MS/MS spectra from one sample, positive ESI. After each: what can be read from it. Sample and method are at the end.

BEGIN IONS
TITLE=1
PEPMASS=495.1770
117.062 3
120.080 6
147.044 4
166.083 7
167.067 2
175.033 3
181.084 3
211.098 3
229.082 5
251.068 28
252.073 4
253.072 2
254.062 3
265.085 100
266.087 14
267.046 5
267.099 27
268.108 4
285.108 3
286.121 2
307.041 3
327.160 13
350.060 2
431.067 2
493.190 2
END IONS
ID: Ion formula probably C29H28NaO6+. Confidence 0.53. RT 48 s.
Fragment ions: 147.044 C9H7O2+ | 229.082 C12H14NaO3+ | 251.068 C14H12NaO3+ | 267.099 C15H16NaO3+ | 327.160 C20H23O4+

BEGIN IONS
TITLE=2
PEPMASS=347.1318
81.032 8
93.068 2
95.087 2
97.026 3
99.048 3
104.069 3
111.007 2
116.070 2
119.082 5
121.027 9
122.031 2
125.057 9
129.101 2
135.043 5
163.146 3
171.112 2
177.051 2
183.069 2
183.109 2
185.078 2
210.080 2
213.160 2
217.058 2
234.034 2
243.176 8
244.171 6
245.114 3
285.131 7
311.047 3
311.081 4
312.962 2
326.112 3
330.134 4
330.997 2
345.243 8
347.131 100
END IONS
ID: Precursor loses C6H10O5 to 185.078. Low-mass fragments fit 116.070 C5H10NO2+, 111.007 C5H3O3+. No confident formula. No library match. RT 65 s.

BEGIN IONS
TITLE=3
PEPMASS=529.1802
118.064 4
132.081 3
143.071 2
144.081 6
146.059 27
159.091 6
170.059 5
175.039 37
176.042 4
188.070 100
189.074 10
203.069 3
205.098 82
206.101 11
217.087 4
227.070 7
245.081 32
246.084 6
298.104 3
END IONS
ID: Low-mass fragments fit 159.091 C10H11N2+, 144.081 C10H10N+. No confident formula. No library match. RT 76 s.

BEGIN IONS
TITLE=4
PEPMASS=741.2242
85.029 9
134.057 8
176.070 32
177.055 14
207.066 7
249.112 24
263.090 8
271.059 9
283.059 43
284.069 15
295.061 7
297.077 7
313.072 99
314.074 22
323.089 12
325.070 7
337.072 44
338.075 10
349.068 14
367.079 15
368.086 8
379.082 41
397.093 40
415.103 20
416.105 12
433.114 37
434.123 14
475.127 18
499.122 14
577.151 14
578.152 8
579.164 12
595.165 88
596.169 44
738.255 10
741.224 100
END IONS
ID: Tentatively CC1OC(OC2C(c3c(O)cc(OC4OC(CO)C(O)C(O)C4O)c4c(=O)cc(-c5ccc(O)cc5)oc34)OC(CO)C(O)C2O)C(O)C(O)C1O or a related isomer (C33H40O19, [M+H]+). Likely class: Flavonoids. Confidence 0.51. RT 104 s.
Fragment ions: 85.029 C4H5O2+ | 177.055 C10H9O3+ | 207.066 C11H11O4+ | 249.112 C14H17O4+ | 263.090 C14H15O5+ | 271.059 C15H11O5+ | 283.059 C16H11O5+ | 284.069 C16H12O5+• | 295.061 C17H11O5+ | 297.077 C17H13O5+ | 313.072 C17H13O6+ | 325.070 C18H13O6+ | 337.072 C19H13O6+ | 379.082 C21H15O7+ | 397.093 C21H17O8+ | 415.103 C21H19O9+ | 433.114 C21H21O10+ | 434.123 C21H22O10+• | 475.127 C16H27O16+ | 499.122 C25H23O11+ | 595.165 C27H31O15+ | 741.224 precursor

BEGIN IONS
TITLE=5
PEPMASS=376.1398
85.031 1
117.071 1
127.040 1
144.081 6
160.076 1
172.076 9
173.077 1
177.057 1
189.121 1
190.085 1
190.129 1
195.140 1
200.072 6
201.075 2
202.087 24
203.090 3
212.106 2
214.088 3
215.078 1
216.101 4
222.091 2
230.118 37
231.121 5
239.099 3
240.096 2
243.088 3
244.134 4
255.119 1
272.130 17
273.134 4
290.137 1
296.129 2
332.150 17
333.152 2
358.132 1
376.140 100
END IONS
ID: Precursor loses CO2 to 332.150. Low-mass fragments fit 144.081 C10H10N+. Tentative formulas, best first: C14H27NNaO7S+ (score 0.09, explains 97%). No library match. RT 105 s.

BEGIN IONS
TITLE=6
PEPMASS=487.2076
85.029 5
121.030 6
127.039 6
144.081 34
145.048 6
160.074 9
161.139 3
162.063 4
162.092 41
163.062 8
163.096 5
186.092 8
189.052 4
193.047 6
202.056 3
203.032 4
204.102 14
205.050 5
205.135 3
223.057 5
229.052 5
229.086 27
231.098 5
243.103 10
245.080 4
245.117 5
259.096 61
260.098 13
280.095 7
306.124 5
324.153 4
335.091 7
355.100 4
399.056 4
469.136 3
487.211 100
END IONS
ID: Low-mass fragments fit 161.139 C6H17N4O+, 144.081 C10H10N+, 85.029 C4H5O2+. No confident formula. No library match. RT 114 s.

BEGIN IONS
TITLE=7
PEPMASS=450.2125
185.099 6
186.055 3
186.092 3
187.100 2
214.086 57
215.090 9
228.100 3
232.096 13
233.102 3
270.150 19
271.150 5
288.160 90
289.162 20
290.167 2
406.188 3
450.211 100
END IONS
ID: Ion formula probably C23H32NO8+. Confidence 0.60. RT 114 s.
Ranked candidates for C23H31NO8 [M+H]+: 0.18 CN1CCC23c4c5ccc(O)c4OC2C(OC2OC(CO)C(O)C(O)C2O)CCC3C1C5 | 0.03 CN1CCC23C4=C5CCC(OC6OC(CO)C(O)C(O)C6O)=C4OC2C(O)C=CC3C1C5 | 0.79 other
Fragment ions: 214.086 C13H12NO2+ | 232.096 C13H14NO3+ | 270.150 C17H20NO2+ | 288.160 C17H22NO3+ | 450.211 precursor

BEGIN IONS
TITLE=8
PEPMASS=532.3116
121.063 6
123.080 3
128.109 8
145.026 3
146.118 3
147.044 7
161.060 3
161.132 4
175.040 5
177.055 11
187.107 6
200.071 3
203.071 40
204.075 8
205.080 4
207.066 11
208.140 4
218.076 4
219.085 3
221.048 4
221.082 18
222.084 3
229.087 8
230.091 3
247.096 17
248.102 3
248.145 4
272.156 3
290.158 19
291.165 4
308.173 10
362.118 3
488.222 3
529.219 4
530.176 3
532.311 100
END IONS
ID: Low-mass fragments fit 161.132 C12H17+, 146.118 C7H16NO2+. No confident formula. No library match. RT 138 s.

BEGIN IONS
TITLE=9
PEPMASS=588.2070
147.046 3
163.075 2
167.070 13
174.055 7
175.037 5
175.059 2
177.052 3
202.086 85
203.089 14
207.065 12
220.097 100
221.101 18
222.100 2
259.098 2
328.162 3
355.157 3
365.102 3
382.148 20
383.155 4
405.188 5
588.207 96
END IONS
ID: C27H35NNaO12+; most likely C27H35NO12 as [M+Na]+. No structure assigned. Another ion of the same compound would help confirm this. Confidence 0.84. RT 139 s.
Fragment ions: 167.070 C9H11O3+ | 174.055 C10H8NO2+ | 175.037 C8H8NaO3+ | 202.086 C12H12NO2+ | 207.065 C11H11O4+ | 220.097 C12H14NO3+ | 383.155 C15H27O11+ | 405.188 C20H30NaO7+ | 588.207 precursor

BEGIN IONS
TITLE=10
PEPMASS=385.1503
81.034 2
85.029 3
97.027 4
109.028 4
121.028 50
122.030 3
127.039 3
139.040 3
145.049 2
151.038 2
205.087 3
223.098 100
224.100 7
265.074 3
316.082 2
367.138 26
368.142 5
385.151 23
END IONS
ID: Ion formula probably C18H25O9+. A better scan would help confirm this. RT 150 s.

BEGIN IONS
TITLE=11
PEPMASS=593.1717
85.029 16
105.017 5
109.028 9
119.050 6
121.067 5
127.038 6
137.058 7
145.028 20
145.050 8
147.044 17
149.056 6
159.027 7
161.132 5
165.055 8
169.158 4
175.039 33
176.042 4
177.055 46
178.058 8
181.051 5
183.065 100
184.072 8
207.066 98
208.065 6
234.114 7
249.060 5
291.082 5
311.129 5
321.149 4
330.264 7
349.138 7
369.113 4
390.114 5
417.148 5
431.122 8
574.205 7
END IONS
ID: Ion formula probably C24H33O17+. Confidence 0.80. RT 153 s.
Fragment ions: 85.029 C4H5O2+ | 105.017 C3H5O4+ | 109.028 C6H5O2+ | 119.050 C8H7O+ | 145.028 C9H5O2+ | 147.044 C9H7O2+ | 161.132 C12H17+ | 165.055 C9H9O3+ | 169.158 C11H21O+ | 175.039 C10H7O3+ | 177.055 C10H9O3+ | 183.065 C9H11O4+ | 207.066 C11H11O4+ | 249.060 C9H13O8+ | 311.129 C19H19O4+ | 321.149 C21H21O3+

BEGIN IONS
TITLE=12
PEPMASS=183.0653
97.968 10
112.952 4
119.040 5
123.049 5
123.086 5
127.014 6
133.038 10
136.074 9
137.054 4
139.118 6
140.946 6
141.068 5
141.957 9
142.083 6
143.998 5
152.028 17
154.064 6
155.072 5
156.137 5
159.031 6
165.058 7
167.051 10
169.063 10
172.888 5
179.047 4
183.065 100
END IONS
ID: Ion formula probably C9H11O4+. RT 160 s.

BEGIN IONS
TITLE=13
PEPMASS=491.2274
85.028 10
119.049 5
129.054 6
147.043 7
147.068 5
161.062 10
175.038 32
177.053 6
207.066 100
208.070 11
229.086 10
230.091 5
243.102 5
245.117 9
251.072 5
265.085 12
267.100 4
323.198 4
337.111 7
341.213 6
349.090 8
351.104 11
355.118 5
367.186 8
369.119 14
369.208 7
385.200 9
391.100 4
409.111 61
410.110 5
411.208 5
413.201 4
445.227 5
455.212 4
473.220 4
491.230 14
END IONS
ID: Ion formula probably C26H35O9+. Confidence 0.81. RT 164 s.
Fragment ions: 85.028 C4H5O2+ | 119.049 C8H7O+ | 129.054 C6H9O3+ | 175.038 C10H7O3+ | 207.066 C11H11O4+ | 229.086 C14H13O3+ | 243.102 C15H15O3+ | 245.117 C15H17O3+ | 265.085 C17H13O3+ | 267.100 C17H15O3+ | 349.090 C17H17O8+ | 369.119 C17H21O9+ | 369.208 C23H29O4+ | 385.200 C23H29O5+ | 391.100 C19H19O9+ | 491.230 precursor

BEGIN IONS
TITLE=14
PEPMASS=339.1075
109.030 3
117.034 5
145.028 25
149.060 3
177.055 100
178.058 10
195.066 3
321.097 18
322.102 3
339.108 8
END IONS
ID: Tentatively HY-N2723, COc1cc(C=CC(=O)OCC2OC(O)C(O)C(O)C2O)ccc1O or a related isomer (C16H20O9, [M+H-H2O]+). Likely class: Cinnamic acids and derivatives. Confidence 0.51. RT 166 s.
Ranked candidates for C16H20O9 [M+H-H2O]+: 0.19 HY-N2723, COc1cc(C=CC(=O)OCC2OC(O)C(O)C(O)C2O)ccc1O | 0.14 Feruloyl Hexoside, COc1cc(C=CC(=O)OC2OC(CO)C(O)C(O)C2O)ccc1O | 0.67 other
Fragment ions: 117.034 C8H5O+ | 145.028 C9H5O2+ | 177.055 C10H9O3+ | 321.097 C16H17O7+ (H2O lost) | 339.108 precursor

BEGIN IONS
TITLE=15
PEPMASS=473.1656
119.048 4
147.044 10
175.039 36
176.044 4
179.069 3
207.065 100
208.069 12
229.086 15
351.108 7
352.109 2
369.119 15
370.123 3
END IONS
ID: Tentatively COc1cc(C=CC(=O)OCC2OC(OC(C)(C)C(=O)O)C(O)C(O)C2O)cc(OC)c1O or a related isomer (C21H28O12, [M+H]+). Likely class: Cinnamic acids and derivatives. Confidence 0.52. RT 167 s.
Ranked candidates for C21H28O12 [M+H]+: 0.52 COc1cc(C=CC(=O)OCC2OC(OC(C)(C)C(=O)O)C(O)C(O)C2O)cc(OC)c1O | 0.48 other
Fragment ions: 147.044 C9H7O2+ | 175.039 C10H7O3+ | 207.065 C11H11O4+ | 229.086 C14H13O3+ | 351.108 C17H19O8+ | 369.119 C17H21O9+

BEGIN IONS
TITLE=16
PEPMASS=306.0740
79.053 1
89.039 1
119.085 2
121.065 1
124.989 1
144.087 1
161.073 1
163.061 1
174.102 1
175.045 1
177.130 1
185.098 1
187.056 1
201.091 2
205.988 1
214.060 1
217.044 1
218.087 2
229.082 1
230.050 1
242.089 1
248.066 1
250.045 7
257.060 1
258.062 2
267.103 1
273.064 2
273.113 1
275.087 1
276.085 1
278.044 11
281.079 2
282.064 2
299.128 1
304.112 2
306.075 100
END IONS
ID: The ion is C16H13NNaO4+. Another ion of the same compound would help confirm this. RT 176 s.

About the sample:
Source: Citrus sinensis
Mass spectrometer: maXis 4G
Preparation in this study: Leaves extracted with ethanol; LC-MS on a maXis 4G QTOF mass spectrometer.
Method: maXis 4G LC-MS
Material: leaf
Extract: ethanol
Data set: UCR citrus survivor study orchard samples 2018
